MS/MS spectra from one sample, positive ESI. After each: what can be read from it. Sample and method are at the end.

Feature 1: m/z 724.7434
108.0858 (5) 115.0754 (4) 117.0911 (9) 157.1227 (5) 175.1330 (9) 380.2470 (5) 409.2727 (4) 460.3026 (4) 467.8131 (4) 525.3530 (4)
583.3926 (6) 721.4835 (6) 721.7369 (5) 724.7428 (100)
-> Unknown. Eluted at 8.6 min.

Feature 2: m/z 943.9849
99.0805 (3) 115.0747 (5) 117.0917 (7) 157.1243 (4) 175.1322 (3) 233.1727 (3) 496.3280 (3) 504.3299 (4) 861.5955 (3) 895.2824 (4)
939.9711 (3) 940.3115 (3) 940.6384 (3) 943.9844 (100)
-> Fragments with one fitting formula: 117.0917 C6H13O2+. Eluted at 8.6 min.

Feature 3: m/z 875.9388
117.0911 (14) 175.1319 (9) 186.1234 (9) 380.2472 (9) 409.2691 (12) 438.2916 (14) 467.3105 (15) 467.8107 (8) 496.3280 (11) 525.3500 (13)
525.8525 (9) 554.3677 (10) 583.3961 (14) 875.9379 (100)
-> Not annotated. Eluted at 8.7 min.

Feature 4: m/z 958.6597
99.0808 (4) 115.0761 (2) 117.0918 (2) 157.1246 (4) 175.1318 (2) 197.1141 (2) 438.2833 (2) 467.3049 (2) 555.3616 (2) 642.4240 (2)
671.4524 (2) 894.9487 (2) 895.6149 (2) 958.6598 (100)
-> Fragments with one fitting formula: 117.0918 C6H13O2+, 115.0761 C6H11O2+, 99.0808 C6H11O+. Eluted at 8.7 min.

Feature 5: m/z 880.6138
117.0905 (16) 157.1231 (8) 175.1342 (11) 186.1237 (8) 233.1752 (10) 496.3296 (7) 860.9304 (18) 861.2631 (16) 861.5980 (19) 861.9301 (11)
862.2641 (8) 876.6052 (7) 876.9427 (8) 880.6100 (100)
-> No confident match or formula. Eluted at 8.5 min.

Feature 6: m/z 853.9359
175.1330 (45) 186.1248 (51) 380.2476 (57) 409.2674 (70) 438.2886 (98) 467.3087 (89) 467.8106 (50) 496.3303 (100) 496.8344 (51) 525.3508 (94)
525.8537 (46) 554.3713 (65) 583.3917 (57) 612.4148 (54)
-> No confident match or formula. Eluted at 8.4 min.

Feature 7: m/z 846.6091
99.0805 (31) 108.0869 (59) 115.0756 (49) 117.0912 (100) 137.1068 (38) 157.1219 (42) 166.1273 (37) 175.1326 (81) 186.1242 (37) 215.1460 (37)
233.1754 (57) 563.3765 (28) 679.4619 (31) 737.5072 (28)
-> Unknown. Eluted at 8.3 min.

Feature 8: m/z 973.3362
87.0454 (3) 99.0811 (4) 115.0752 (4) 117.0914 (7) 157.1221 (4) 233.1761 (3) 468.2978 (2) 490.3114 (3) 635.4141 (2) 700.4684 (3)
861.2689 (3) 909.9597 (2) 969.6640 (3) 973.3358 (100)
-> Fragments with one fitting formula: 117.0914 C6H13O2+, 99.0811 C6H11O+. Eluted at 8.4 min.

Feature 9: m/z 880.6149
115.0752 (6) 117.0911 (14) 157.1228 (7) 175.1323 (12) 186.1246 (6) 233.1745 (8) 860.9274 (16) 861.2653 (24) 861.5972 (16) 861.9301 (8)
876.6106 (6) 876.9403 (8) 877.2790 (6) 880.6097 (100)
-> No confident match or formula. Eluted at 8.4 min.

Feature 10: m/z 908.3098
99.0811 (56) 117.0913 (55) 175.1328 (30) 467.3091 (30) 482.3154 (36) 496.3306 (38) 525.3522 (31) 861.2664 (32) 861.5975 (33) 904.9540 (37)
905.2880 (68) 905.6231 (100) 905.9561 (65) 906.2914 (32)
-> Fragments with one fitting formula: 99.0811 C6H11O+. Eluted at 8.5 min.

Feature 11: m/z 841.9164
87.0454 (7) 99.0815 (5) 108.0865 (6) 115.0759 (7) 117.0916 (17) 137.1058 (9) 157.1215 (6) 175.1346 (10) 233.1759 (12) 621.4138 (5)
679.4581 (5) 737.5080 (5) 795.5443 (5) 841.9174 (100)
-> Fragments with one fitting formula: 117.0916 C6H13O2+, 115.0759 C6H11O2+, 99.0815 C6H11O+. Eluted at 8.4 min.

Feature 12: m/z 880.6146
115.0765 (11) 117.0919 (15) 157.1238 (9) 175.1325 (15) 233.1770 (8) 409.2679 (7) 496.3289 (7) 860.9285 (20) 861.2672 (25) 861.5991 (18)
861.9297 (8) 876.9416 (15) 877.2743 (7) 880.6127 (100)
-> Fragments with one fitting formula: 117.0919 C6H13O2+, 115.0765 C6H11O2+. Eluted at 8.4 min.

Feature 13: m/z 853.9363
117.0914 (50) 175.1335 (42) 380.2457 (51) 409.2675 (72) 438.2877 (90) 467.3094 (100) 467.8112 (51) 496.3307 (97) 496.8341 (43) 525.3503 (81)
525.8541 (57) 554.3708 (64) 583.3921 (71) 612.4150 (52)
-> Fragments with one fitting formula: 117.0914 C6H13O2+. Eluted at 8.4 min.

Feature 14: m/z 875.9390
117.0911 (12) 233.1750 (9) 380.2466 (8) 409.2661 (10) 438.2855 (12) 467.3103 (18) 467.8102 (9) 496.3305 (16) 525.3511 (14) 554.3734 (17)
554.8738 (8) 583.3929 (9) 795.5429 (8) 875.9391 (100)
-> No confident match or formula. Eluted at 8.6 min.

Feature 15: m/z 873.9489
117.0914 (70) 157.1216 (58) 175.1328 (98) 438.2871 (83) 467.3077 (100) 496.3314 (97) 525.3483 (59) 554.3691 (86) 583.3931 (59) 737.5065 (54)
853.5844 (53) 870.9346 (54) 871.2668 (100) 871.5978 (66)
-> Unknown. Eluted at 8.3 min.

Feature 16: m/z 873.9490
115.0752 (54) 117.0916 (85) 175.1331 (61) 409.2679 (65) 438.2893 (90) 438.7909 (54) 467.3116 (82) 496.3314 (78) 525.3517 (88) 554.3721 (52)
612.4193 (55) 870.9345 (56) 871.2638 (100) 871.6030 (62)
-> Fragments with one fitting formula: 117.0916 C6H13O2+. Eluted at 8.3 min.

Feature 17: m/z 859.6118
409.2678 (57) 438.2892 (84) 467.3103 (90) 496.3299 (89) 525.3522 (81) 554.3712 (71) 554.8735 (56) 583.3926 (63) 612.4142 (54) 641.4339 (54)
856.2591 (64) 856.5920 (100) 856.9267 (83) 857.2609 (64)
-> Unassigned. Eluted at 8.4 min.

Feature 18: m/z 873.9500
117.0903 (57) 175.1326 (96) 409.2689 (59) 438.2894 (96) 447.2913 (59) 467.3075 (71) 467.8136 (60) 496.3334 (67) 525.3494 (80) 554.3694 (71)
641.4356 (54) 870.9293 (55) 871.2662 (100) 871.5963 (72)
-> No confident match or formula. Eluted at 8.4 min.

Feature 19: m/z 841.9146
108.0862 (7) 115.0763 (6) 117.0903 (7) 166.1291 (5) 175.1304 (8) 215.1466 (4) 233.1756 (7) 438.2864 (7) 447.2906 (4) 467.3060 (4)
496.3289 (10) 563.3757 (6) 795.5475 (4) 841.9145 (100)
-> Fragments with one fitting formula: 115.0763 C6H11O2+. Eluted at 8.8 min.

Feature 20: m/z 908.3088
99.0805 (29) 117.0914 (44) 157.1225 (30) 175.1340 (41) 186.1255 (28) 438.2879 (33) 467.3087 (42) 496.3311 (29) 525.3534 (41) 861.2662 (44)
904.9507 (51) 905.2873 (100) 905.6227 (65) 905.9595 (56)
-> Fragments with one fitting formula: 117.0914 C6H13O2+. Eluted at 8.5 min.

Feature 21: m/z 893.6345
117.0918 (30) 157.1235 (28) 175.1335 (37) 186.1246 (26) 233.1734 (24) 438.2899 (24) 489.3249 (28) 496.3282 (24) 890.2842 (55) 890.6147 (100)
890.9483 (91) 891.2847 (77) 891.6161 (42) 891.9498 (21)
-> Fragments with one fitting formula: 117.0918 C6H13O2+. Eluted at 8.5 min.

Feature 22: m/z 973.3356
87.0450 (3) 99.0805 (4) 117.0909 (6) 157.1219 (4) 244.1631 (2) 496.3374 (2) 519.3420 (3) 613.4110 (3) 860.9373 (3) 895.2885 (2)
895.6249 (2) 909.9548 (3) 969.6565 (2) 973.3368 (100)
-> Neutral losses: C6H6 to 895.2885. Fragments with one fitting formula: 87.0450 C4H7O2+. Eluted at 8.5 min.

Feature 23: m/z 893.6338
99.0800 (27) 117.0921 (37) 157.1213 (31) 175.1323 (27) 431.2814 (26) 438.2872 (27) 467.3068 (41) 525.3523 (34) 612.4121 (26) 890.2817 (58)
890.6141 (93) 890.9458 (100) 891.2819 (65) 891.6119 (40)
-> Fragments with one fitting formula: 117.0921 C6H13O2+. Eluted at 8.6 min.

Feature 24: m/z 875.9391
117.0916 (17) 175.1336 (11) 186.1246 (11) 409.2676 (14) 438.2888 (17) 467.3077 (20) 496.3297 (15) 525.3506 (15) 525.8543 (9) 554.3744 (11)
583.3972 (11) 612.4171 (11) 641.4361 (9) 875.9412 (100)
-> Fragments with one fitting formula: 117.0916 C6H13O2+. Eluted at 8.7 min.

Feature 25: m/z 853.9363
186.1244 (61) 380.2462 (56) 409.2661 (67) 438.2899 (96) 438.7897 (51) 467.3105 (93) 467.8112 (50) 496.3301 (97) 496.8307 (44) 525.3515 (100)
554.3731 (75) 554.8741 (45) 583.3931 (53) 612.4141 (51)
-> Not annotated. Eluted at 8.3 min.

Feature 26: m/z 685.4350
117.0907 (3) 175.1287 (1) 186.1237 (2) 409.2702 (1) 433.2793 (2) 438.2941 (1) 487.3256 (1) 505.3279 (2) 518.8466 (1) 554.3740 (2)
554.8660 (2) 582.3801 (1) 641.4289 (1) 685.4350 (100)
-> Tentative composition C42H63NaO4P+. Another ion of the same compound would help confirm this. Eluted at 8.8 min.

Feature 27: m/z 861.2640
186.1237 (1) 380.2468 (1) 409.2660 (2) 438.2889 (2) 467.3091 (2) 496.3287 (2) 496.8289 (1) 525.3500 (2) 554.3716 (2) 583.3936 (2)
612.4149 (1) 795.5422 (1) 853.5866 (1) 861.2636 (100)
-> Not annotated. Eluted at 8.6 min.

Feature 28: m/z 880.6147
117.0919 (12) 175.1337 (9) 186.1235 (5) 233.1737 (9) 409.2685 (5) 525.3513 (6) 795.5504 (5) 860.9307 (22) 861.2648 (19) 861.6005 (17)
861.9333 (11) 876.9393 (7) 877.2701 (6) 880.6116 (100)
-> Fragments with one fitting formula: 117.0919 C6H13O2+. Eluted at 8.5 min.

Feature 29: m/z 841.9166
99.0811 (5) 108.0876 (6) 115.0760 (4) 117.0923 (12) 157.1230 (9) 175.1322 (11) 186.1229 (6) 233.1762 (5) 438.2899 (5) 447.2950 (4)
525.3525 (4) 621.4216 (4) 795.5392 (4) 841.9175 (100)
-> Fragments with one fitting formula: 117.0923 C6H13O2+, 115.0760 C6H11O2+, 99.0811 C6H11O+. Eluted at 8.7 min.

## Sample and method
MS platform: impact HD
Run type: blank
Data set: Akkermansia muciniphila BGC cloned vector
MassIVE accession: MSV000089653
